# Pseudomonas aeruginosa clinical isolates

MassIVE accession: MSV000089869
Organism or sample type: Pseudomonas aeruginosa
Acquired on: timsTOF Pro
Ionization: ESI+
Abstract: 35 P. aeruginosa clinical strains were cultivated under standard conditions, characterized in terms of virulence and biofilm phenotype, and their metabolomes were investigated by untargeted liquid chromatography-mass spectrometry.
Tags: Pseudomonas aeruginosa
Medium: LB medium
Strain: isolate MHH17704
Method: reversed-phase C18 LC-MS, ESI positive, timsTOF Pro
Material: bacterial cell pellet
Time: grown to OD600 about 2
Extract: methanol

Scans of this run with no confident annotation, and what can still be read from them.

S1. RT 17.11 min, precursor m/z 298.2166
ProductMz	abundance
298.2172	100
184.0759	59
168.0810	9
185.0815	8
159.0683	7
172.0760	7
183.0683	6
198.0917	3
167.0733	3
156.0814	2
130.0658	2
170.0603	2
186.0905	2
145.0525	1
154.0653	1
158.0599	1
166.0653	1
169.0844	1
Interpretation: Ranked ion formulas (unconfirmed): C20H28NO+ (score 0.85, explains 81%). The first would be C20H27NO as [M+H]+. Assuming C20H28NO+: main product ions: 198.0917 C13H12NO+, 184.0759 C12H10NO+, 172.0760 C11H10NO+, 168.0810 C12H10N+.

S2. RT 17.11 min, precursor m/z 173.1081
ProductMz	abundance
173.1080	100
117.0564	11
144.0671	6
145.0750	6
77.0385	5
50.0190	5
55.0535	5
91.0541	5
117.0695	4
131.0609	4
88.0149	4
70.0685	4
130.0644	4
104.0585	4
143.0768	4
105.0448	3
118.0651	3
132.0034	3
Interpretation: Tentative composition C11H13N2+. A better scan would help confirm this.

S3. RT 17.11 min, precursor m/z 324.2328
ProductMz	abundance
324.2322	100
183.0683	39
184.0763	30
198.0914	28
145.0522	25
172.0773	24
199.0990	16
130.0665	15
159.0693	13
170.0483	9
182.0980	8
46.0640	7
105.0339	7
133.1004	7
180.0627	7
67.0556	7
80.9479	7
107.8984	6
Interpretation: Ranked ion formulas (unconfirmed): C22H30NO+ (score 0.63, explains 45%). The first would be C22H29NO as [M+H]+. Assuming C22H30NO+: fragment formulas: 198.0914 C13H12NO+, 184.0763 C12H10NO+, 133.1004 C10H13+, 105.0339 C7H5O+.

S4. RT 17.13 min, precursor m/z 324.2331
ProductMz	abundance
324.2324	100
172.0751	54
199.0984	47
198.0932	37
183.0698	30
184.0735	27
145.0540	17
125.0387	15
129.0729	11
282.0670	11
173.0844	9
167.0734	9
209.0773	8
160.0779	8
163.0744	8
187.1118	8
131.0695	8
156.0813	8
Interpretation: Small ions: 156.0813 C11H10N+.

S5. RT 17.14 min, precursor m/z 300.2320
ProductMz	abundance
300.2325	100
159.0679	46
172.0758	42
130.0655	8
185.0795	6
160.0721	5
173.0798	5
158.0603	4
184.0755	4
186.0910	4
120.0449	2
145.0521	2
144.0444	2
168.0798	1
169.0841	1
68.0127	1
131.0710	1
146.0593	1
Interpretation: Tentatively 2-Undecyl-4(1H)-quinolinone, CCCCCCCCCCCc1cc(=O)c2ccccc2[nH]1 or a related isomer (C20H29NO, [M+H]+). Class: Quinolines and derivatives. Estimated probability 0.58.
Ranked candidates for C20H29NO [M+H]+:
- 2-Undecyl-4(1H)-quinolinone, CCCCCCCCCCCc1cc(=O)c2ccccc2[nH]1: 0.58
- not listed: 0.42
Annotated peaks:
- 120.0449: C7H6NO+
- 130.0655: C9H8N+
- 158.0603: C10H8NO+
- 159.0679: C10H9NO+•
- 172.0758: C11H10NO+
- 186.0910: C12H12NO+
- 300.2325: precursor

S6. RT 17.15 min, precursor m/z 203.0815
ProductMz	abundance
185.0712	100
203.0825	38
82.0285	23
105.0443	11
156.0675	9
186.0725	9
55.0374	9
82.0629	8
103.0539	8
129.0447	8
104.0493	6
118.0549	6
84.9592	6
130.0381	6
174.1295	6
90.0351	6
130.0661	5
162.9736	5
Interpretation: Likely Vasicinone, O=c1c2ccccc2nc2n1CCC2O (C11H10N2O2, [M+H]+). A better scan would help confirm this. Estimated probability 0.83.
Ranked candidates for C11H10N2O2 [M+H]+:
- Vasicinone, O=c1c2ccccc2nc2n1CCC2O: 0.83
- not listed: 0.17
Annotated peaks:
- 82.0285: C4H4NO+
- 103.0539: C8H7+
- 104.0493: C7H6N+
- 105.0443: C6H5N2+
- 129.0447: C8H5N2+
- 130.0661: C9H8N+
- 185.0712: C11H9N2O+
- 203.0825: precursor

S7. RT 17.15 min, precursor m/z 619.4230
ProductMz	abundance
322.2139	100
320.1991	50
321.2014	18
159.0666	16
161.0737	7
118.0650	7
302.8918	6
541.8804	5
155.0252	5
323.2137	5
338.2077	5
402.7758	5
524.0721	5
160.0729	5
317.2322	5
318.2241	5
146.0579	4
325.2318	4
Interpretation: Small ions: 159.0666 C8H7N4+, 118.0650 C8H8N+.

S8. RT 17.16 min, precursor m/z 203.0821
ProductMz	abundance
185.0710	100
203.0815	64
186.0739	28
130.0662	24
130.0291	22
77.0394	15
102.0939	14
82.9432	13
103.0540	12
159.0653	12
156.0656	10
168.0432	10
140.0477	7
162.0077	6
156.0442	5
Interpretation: Likely Vasicinone, O=c1c2ccccc2nc2n1CCC2O (C11H10N2O2, [M+H]+). A better scan would help confirm this. Estimated probability 0.76.
Ranked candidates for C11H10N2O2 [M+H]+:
- Vasicinone, O=c1c2ccccc2nc2n1CCC2O: 0.76
- not listed: 0.24
Annotated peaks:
- 77.0394: C6H5+ phenyl
- 103.0540: C8H7+
- 130.0662: C9H8N+
- 156.0442: C10H6NO+
- 185.0710: C11H9N2O+
- 203.0815: precursor

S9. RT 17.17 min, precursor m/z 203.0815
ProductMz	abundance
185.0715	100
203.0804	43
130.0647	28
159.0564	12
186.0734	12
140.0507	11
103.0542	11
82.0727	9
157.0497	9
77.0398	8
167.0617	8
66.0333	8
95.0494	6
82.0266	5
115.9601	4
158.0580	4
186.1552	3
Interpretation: Likely Vasicinone, O=c1c2ccccc2nc2n1CCC2O (C11H10N2O2, [M+H]+). Class: Diazanaphthalenes. A better scan would help confirm this. Estimated probability 0.83.
Ranked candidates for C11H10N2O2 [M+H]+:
- Vasicinone, O=c1c2ccccc2nc2n1CCC2O: 0.83
- not listed: 0.17
Annotated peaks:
- 66.0333: C4H4N+
- 95.0494: C6H7O+
- 103.0542: C8H7+
- 130.0647: C9H8N+
- 140.0507: C10H6N+
- 159.0564: C9H7N2O+
- 185.0715: C11H9N2O+
- 203.0804: precursor

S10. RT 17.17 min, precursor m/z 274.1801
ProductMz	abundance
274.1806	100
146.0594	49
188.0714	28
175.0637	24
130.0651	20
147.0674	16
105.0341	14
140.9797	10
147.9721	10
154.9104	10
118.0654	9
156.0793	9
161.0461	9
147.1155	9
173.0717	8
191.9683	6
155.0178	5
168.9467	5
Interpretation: Likely formula C17H23NO2 ([M+H]+, ion C17H24NO2+). Estimated probability 0.90.
Annotated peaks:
- 105.0341: C7H5O+
- 118.0654: C8H8N+
- 130.0651: C9H8N+
- 146.0594: C9H8NO+
- 147.0674: C9H9NO+•
- 175.0637: C10H9NO2+•
- 188.0714: C11H10NO2+
- 274.1806: precursor

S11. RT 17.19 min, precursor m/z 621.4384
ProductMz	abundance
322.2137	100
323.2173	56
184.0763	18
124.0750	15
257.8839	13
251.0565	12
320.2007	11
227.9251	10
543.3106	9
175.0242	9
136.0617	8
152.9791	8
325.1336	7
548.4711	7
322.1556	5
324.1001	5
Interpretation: Likely formula C20H29NO ([2M+Na]+, ion C40H58N2NaO2+). This ion alone may not settle the call. Estimated probability 0.70.
Annotated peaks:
- 124.0750: C7H10NO+
- 184.0763: C12H10NO+
- 320.2007: C22H26NO+
- 322.2137: C20H29NNaO+
- 324.1001: C20H15NNaO2+

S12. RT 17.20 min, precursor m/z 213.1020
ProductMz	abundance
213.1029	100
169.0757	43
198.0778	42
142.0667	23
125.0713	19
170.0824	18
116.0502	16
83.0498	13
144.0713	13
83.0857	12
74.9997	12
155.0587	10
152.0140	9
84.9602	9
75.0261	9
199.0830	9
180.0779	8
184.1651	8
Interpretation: Likely formula C13H12N2O ([M+H]+, ion C13H13N2O+).

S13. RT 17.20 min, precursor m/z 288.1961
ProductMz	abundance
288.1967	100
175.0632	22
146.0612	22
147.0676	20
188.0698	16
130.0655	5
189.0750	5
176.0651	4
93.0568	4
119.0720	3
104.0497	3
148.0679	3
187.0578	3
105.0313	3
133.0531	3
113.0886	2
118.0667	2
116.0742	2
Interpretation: Ion formula C18H26NO2+; adduct and structure open. A better scan would help confirm this. Estimated probability 0.96.
Annotated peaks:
- 93.0568: C6H7N+•
- 104.0497: C7H6N+
- 130.0655: C9H8N+
- 133.0531: C8H7NO+•
- 146.0612: C9H8NO+
- 147.0676: C9H9NO+•
- 175.0632: C10H9NO2+•
- 288.1967: precursor

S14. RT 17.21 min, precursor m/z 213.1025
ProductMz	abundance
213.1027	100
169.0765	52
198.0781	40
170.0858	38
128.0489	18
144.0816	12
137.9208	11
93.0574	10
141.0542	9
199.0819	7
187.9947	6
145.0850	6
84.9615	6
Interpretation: Likely Harmine, COc1ccc2c(c1)[nH]c1c(C)nccc12 (C13H12N2O, [M+H]+). Class: Harmala alkaloids. Estimated probability 0.83.
Ranked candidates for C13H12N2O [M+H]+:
- Harmine, COc1ccc2c(c1)[nH]c1c(C)nccc12: 0.83
- not listed: 0.17
Annotated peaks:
- 93.0574: C6H7N+•
- 128.0489: C9H6N+
- 144.0816: C10H10N+
- 169.0765: C11H9N2+
- 198.0781: C12H10N2O+•
- 213.1027: precursor

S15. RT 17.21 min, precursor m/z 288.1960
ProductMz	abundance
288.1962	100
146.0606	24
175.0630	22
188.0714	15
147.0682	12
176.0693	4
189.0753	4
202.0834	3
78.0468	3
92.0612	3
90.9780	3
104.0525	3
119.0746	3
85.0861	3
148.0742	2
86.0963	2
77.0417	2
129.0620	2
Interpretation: Ion formula C18H26NO2+; adduct and structure open. A better scan would help confirm this. Estimated probability 0.96.
Annotated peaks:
- 78.0468: C6H6+•
- 86.0963: C5H12N+
- 92.0612: C7H8+•
- 146.0606: C9H8NO+
- 147.0682: C9H9NO+•
- 175.0630: C10H9NO2+•
- 188.0714: C11H10NO2+
- 288.1962: precursor
